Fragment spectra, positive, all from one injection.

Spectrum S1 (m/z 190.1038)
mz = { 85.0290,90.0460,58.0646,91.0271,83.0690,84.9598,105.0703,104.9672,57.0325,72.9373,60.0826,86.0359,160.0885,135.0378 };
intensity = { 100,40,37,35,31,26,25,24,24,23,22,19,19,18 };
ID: Formula: undetermined. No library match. Retention 9 s.

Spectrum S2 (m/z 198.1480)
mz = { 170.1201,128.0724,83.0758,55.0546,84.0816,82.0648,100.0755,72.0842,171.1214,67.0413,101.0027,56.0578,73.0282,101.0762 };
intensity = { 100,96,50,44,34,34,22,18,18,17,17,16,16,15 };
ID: Best ion formula, uncertain: C11H20NO2+. Much of the strong signal is not assigned to this ion. Retention 30 s.

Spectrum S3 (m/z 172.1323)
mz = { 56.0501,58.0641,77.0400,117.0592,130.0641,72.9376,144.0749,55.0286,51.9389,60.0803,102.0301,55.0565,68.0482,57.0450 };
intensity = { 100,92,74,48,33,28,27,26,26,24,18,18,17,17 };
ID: Likely formula C9H17NO2 ([M+H]+, ion C9H18NO2+). Much of the strong signal is not assigned to this ion. Retention 42 s.

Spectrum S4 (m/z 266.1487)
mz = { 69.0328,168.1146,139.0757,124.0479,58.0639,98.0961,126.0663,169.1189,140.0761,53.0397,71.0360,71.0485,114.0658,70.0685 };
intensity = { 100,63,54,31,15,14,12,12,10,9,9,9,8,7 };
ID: Low-mass fragments fit 98.0961 C6H12N+, 58.0639 C3H8N+, 53.0397 C4H5+. Formula candidates: C13H20N3O3+ 0.43. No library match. Retention 50 s.

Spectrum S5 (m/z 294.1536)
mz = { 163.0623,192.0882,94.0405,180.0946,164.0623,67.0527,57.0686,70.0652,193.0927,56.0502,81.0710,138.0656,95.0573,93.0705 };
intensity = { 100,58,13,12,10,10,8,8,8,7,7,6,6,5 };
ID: Low-mass fragments fit 93.0705 C7H9+, 81.0710 C6H9+, 70.0652 C4H8N+, 57.0686 C4H9+, 56.0502 C3H6N+. Formula: undetermined. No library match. Retention 59 s.

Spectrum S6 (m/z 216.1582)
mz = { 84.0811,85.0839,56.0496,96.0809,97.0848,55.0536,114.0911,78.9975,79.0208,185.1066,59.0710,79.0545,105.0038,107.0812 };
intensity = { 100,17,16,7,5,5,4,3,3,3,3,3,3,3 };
label = ["C5H10N+","","C3H6N+","C6H10N+","","C4H7+","","","","","","","",""]
ID: Likely formula C11H21NO3 ([M+H]+, ion C11H22NO3+). (p = 0.89). Retention 63 s.

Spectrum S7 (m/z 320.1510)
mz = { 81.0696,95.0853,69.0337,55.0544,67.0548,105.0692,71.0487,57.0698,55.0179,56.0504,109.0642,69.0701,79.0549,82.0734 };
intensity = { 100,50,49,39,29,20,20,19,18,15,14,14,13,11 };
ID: Formula candidates: C14H26NO5S+ 0.61; C17H22NO5+ 0.14; C17H23ClN3O+ 0.11. The first would be C14H25NO5S as [M+H]+. Under C14H26NO5S+: fragments: 109.0642 C7H9O+, 105.0692 C8H9+, 95.0853 C7H11+, 81.0696 C6H9+, 79.0549 C6H7+, 71.0487 C4H7O+, 69.0701 C5H9+, 69.0337 C4H5O+, 67.0548 C5H7+, 57.0698 C4H9+, 56.0504 C3H6N+, 55.0544 C4H7+, 55.0179 C3H3O+. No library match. Retention 70 s.

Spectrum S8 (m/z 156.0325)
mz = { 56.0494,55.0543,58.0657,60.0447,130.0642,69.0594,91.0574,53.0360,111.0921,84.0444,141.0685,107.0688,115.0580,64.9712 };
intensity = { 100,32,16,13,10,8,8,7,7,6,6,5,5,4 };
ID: Low-mass fragments fit 60.0447 C2H6NO+, 58.0657 C3H8N+. Formula: undetermined. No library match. Retention 72 s.

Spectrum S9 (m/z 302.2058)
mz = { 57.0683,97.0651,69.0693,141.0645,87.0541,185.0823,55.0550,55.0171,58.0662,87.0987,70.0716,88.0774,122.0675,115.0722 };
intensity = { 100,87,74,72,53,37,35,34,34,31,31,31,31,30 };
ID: Low-mass fragments fit 87.0541 C3H7N2O+, 69.0693 C5H9+, 58.0662 C3H8N+, 55.0550 C4H7+, 55.0171 C3H3O+. Formula: undetermined. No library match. Retention 77 s.

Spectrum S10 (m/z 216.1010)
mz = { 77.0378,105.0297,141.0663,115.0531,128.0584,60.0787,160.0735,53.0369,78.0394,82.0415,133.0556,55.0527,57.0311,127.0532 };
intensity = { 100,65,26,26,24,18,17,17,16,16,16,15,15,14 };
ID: Best ion formula, uncertain: C13H14NO2+. Much of the strong signal is not assigned to this ion. Retention 97 s.

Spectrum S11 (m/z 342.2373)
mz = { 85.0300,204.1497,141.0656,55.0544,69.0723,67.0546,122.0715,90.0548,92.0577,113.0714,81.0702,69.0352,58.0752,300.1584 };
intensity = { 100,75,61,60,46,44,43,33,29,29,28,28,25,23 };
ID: Low-mass fragments fit 113.0714 C5H9N2O+, 90.0548 C3H8NO2+, 81.0702 C6H9+, 67.0546 C5H7+, 55.0544 C4H7+. Formula: undetermined. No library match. Retention 113 s.

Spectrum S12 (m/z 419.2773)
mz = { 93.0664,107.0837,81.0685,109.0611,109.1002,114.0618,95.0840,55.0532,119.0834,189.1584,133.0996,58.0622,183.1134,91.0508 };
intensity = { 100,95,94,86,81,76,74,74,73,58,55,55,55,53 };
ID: Best ion formula, uncertain: C25H39O5+. Much of the strong signal is not assigned to this ion. Retention 124 s.

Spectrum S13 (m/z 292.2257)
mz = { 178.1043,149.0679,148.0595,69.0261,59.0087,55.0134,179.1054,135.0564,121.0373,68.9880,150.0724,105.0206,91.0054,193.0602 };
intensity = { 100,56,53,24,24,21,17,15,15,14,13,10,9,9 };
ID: Best ion formula, uncertain: C18H30NO2+. A better scan would help confirm this. Much of the strong signal is not assigned to this ion. Retention 129 s.

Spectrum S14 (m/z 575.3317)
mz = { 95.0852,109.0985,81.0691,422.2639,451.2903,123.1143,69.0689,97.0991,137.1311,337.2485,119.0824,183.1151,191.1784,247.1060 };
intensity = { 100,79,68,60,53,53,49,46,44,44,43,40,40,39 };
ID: Low-mass fragments fit 69.0689 C5H9+. Formula: undetermined. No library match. Retention 137 s.

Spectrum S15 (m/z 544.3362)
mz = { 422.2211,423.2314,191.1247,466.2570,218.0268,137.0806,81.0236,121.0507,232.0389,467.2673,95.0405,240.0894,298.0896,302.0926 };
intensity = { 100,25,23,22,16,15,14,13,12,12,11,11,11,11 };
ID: Composition C28H51NO7P+; not identified further. A better scan would help confirm this. Much of the strong signal is not assigned to this ion. Retention 145 s.

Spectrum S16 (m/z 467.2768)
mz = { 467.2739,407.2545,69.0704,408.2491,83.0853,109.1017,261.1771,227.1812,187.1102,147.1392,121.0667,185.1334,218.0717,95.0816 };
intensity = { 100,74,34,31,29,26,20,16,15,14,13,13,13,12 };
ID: Losses from the precursor: C2H4O2 to 407.2545. Low-mass fragments fit 147.1392 C8H19O2+, 109.1017 C8H13+, 83.0853 C6H11+, 69.0704 C5H9+. Formula: undetermined. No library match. Retention 227 s.

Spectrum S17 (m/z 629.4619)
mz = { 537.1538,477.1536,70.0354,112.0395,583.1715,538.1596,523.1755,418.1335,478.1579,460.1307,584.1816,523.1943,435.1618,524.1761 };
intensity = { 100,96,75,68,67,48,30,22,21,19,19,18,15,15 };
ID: Low-mass fragments fit 112.0395 C5H6NO2+. Formula: undetermined. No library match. Retention 229 s.

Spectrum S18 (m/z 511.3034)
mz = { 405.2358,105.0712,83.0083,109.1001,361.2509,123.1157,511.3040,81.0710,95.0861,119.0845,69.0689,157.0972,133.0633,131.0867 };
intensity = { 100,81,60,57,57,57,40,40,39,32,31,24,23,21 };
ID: Low-mass fragments fit 95.0861 C7H11+, 81.0710 C6H9+, 69.0689 C5H9+. Formula: undetermined. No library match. Retention 233 s.

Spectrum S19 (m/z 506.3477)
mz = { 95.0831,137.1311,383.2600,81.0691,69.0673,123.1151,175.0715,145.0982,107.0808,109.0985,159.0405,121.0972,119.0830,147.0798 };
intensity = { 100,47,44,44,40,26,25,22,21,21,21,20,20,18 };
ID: Formula: undetermined. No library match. Retention 234 s.

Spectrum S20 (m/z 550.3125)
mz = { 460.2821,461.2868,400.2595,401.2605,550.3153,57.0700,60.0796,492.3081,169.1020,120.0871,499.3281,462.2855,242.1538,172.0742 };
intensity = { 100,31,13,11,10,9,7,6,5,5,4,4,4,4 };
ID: Low-mass fragments fit 60.0796 C3H10N+, 57.0700 C4H9+. Formula: undetermined. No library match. Retention 235 s.

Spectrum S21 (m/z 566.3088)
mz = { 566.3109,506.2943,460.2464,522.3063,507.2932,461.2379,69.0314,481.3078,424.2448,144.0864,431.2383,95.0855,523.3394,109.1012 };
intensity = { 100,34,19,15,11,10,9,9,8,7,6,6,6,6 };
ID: Low-mass fragments fit 109.1012 C8H13+, 95.0855 C7H11+. Formula: undetermined. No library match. Retention 236 s.

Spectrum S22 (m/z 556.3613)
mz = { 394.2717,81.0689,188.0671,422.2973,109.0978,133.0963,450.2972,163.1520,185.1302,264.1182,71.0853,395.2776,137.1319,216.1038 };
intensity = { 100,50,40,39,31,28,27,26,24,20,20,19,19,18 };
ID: Low-mass fragments fit 133.0963 C5H13N2O2+, 71.0853 C5H11+. Formula: undetermined. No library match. Retention 238 s.

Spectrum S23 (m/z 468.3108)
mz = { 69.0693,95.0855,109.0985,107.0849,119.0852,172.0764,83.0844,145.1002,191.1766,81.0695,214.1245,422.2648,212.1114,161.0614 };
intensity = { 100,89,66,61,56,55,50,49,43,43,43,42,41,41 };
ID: Low-mass fragments fit 95.0855 C7H11+, 83.0844 C6H11+, 69.0693 C5H9+. Formula: undetermined. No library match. Retention 244 s.

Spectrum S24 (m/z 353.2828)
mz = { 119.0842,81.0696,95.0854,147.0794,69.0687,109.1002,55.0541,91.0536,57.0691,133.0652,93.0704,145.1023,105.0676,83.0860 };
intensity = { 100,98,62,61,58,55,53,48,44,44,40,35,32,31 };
label = ["C9H11+","C6H9+","C7H11+","C10H11O+","C5H9+","C8H13+","C4H7+","C7H7+","C4H9+","C9H9O+","C7H9+","C11H13+","","C6H11+"]
ID: Likely formula C25H36O ([M+H]+, ion C25H37O+). (p = 0.71). Retention 248 s.
Candidates for C25H36O [M+H]+, with the chance of each: CC1(C)CCCC2(C)C1CCC1(C)C3C=Cc4cocc4C3(C)CCC21 (in silico) (9%) | C=C1CCC2C(C)(CCC3C(C)(C)CCCC32C)C1C=Cc1ccoc1 (5%) | not listed (86%)

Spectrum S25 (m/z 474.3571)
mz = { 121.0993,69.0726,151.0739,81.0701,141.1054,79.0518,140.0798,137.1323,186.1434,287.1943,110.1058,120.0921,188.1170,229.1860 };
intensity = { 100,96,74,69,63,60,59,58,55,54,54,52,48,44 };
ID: Best ion formula, uncertain: C29H48NO4+. Much of the strong signal is not assigned to this ion. Retention 248 s.

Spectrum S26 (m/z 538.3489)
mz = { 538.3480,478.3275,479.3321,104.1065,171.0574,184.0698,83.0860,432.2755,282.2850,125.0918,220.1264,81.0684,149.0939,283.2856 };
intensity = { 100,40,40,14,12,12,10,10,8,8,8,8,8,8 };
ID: Losses from the precursor: C2H4O2 to 478.3275. Low-mass fragments fit 104.1065 C5H14NO+, 83.0860 C6H11+. Formula: undetermined. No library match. Retention 250 s.

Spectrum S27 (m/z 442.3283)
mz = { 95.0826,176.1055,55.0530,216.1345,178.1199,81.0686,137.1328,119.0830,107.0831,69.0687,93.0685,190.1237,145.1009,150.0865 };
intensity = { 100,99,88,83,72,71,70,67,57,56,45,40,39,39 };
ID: Low-mass fragments fit 137.1328 C10H17+, 69.0687 C5H9+, 55.0530 C4H7+. Formula: undetermined. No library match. Retention 253 s.

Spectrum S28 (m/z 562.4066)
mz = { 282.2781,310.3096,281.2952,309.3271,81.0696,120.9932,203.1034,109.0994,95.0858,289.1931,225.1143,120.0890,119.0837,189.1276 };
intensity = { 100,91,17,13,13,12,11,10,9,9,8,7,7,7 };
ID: Low-mass fragments fit 95.0858 C7H11+. Formula: undetermined. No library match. Retention 266 s.

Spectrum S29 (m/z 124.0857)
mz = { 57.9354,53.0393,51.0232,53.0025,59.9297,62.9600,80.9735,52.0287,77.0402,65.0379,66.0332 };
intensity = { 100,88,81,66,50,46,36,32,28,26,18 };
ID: Low-mass fragments fit 53.0393 C4H5+, 51.0232 C4H3+. Formula: undetermined. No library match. Retention 268 s.

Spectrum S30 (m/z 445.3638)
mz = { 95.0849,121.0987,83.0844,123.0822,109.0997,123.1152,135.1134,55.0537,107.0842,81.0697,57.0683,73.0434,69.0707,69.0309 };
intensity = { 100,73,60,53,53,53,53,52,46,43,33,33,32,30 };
label = ["C7H11+","","C6H11+","","C8H13+","C9H15+","","C4H7+","C8H11+","C6H9+","C4H9+","","C5H9+",""]
ID: Best ion formula, uncertain: C29H49O3+. (p = 0.63). Retention 271 s.

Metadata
Study organism: Marine sponges, algae and tunicates
Study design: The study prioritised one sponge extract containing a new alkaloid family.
Method: UPLC-QTOF MS/MS, Agilent 6545
Material: marine sponge n-BuOH extract
Extract: n-BuOH partition of EtOH extract
Title: Marine Specimens Lab
